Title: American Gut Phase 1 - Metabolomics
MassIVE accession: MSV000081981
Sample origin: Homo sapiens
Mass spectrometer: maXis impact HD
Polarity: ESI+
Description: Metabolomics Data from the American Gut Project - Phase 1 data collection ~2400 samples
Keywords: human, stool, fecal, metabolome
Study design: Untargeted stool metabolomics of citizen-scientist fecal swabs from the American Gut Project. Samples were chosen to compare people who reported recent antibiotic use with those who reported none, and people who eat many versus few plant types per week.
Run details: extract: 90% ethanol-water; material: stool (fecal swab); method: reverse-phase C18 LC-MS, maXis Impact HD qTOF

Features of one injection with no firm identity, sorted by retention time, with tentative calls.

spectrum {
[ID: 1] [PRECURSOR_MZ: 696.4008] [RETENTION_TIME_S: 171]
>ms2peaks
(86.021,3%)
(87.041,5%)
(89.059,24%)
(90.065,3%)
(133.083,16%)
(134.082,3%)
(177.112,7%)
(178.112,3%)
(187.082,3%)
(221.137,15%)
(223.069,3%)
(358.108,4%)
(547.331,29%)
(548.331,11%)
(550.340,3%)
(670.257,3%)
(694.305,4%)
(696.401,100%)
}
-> Tentative composition C29H62NO17+. (p = 0.61).
Peak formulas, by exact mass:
89.059 C4H9O2+
177.112 C8H17O4+
221.137 C10H21O5+
547.331 C24H51O13+ (C5H11NO4 lost)
696.401 C29H62NO17+ precursor
Chance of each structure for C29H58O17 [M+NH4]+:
O=C(OCCOCCOCCOCCOCCOCCOCCO)OCCOCCOCCOCCOCCOCCOCCO: 0.15
none of these: 0.85

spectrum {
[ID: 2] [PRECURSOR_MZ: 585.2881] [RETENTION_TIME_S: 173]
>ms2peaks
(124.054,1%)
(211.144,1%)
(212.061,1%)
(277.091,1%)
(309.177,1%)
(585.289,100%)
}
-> Tentative composition C24H50KO13+. This scan alone may not settle the call.

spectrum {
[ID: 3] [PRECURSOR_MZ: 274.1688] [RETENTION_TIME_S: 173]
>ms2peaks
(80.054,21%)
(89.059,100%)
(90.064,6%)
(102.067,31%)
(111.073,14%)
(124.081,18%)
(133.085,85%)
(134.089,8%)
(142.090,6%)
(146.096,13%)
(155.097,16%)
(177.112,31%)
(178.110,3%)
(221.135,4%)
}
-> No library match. No confident formula.

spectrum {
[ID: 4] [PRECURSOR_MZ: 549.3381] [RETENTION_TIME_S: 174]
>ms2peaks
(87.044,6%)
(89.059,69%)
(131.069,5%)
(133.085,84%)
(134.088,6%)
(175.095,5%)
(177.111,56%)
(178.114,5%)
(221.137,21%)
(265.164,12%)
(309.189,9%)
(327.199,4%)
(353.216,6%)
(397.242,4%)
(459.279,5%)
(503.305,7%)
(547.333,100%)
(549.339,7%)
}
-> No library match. No confident formula. Low-mass fragments fit 89.059 C4H9O2+, 87.044 C4H7O2+.

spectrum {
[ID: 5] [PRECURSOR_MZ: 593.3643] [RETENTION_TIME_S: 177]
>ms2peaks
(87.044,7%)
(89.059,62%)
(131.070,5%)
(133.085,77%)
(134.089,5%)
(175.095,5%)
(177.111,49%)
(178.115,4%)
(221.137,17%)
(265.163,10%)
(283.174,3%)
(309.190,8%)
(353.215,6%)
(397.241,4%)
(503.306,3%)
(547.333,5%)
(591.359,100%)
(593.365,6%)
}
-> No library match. No confident formula. Low-mass fragments fit 89.059 C4H9O2+, 87.044 C4H7O2+.

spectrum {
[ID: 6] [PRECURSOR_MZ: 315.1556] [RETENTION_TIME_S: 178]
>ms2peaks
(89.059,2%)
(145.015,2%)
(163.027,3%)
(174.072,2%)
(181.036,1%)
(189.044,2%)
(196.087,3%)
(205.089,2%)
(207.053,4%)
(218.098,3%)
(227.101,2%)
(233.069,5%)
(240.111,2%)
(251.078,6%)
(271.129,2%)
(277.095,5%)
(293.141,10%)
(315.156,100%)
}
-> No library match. No confident formula. Low-mass fragments fit 89.059 C4H9O2+.

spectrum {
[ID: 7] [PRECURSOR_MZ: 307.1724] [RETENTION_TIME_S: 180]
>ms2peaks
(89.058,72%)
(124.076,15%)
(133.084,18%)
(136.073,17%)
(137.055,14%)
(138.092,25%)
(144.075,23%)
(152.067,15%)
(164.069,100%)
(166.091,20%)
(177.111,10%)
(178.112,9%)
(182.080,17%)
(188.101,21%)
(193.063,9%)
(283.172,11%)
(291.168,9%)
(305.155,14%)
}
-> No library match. No confident formula. Low-mass fragments fit 89.058 C4H9O2+.

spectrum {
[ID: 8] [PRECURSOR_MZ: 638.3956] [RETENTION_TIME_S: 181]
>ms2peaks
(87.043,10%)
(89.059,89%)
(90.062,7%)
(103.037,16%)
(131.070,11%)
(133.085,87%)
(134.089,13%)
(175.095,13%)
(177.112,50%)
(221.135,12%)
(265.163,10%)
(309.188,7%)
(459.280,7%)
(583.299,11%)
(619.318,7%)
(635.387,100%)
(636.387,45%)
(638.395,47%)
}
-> Ion C27H60NO15+, likely [M+NH4]+ of C27H56O15; structure open. Class: Organooxygen compounds. (p = 0.88).
Peak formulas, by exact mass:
87.043 C4H7O2+
89.059 C4H9O2+
103.037 C4H7O3+
131.070 C6H11O3+
133.085 C6H13O3+
175.095 C8H15O4+
177.112 C8H17O4+
265.163 C12H25O6+
309.188 C14H29O7+
459.280 C20H43O11+ (C7H17NO4 lost)
638.395 C27H60NO15+ precursor
Chance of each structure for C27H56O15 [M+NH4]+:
OCCOCCOCCOCCOCCOCCOCCOCCOCCOCCOCCOCCOCCOCO (in silico): 0.06
OCCOCCOCCOCCOCCOCCOCCOCCOCCOCCOCCOCCOCC(O)CO (in silico): 0.05
none of these: 0.89

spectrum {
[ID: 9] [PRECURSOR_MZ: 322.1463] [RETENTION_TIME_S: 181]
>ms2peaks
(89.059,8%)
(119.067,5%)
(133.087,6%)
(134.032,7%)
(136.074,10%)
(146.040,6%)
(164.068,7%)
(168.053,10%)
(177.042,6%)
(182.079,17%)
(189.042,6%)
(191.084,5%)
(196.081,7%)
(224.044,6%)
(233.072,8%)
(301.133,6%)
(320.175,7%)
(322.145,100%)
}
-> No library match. No confident formula. Neutral losses: C8H13NO5 to 119.067. Low-mass fragments fit 89.059 C4H9O2+.

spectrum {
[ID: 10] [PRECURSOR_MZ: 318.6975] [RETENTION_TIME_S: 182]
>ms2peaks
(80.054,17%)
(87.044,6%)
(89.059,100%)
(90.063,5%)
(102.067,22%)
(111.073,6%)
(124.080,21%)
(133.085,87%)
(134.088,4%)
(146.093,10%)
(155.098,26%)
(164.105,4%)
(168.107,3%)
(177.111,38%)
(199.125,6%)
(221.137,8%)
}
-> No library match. No confident formula. Low-mass fragments fit 89.059 C4H9O2+, 87.044 C4H7O2+.

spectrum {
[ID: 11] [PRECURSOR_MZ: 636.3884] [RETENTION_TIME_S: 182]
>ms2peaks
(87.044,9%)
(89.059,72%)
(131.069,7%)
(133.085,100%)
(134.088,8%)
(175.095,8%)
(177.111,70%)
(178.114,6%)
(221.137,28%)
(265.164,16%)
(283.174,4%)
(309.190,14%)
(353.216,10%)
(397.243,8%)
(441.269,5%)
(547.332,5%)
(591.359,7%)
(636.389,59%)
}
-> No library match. No confident formula. Low-mass fragments fit 89.059 C4H9O2+, 87.044 C4H7O2+.

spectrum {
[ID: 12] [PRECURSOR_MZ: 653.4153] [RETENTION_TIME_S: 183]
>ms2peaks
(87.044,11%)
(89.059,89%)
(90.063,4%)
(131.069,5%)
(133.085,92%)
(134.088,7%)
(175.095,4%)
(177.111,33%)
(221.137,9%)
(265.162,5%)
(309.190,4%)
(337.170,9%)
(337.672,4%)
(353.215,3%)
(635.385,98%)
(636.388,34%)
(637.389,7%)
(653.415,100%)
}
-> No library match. No confident formula. Low-mass fragments fit 89.059 C4H9O2+, 87.044 C4H7O2+.

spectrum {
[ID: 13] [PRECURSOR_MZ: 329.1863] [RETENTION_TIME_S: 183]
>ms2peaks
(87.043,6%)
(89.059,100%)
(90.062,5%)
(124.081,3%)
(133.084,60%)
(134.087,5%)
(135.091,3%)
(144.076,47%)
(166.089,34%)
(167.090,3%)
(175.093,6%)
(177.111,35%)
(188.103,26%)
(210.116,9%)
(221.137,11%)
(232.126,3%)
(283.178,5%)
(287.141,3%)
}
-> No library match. No confident formula. Low-mass fragments fit 89.059 C4H9O2+, 87.043 C4H7O2+.

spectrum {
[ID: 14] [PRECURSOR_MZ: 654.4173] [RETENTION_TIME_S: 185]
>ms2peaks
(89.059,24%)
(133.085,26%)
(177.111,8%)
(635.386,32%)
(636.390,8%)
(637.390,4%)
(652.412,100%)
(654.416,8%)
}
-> Likely HO-PEG14-OH, OCCOCCOCCOCCOCCOCCOCCOCCOCCOCCOCCOCCOCCOCCO (C28H58O15, [M+NH4]+). The selected precursor is its M+2 isotope peak. (p = 0.71)

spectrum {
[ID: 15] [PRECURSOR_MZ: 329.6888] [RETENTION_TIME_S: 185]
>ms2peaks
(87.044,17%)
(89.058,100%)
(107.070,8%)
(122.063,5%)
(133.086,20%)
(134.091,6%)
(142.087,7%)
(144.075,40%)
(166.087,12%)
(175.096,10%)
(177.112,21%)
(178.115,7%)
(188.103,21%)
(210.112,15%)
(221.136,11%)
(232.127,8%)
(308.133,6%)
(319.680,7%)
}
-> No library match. No confident formula. Low-mass fragments fit 107.070 C4H11O3+, 89.058 C4H9O2+, 87.044 C4H7O2+.
